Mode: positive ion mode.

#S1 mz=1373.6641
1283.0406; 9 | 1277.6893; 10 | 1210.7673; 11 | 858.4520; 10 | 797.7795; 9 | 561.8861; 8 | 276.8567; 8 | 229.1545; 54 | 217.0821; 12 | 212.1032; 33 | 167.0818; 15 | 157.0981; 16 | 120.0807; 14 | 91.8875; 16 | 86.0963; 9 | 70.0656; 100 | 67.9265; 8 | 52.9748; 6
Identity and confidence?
Low-mass fragments fit 167.0818 C8H11N2O2+, 120.0807 C8H10N+, 86.0963 C5H12N+, 70.0656 C4H8N+. Eluted at 6.7 min.

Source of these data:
Organism: Bacteroides thetaiotaomicron
Mass spectrometer: Q Exactive
Preparation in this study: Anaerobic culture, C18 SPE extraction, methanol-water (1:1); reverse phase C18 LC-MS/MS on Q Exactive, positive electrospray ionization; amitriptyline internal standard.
Sample metadata: method: C18 reverse phase, positive mode, Q Exactive; treatment: Pickles extract; strain: VPI-5482; extract: C18 SPE, methanol-water (1:1); time: 0 h; medium: PSB
Study: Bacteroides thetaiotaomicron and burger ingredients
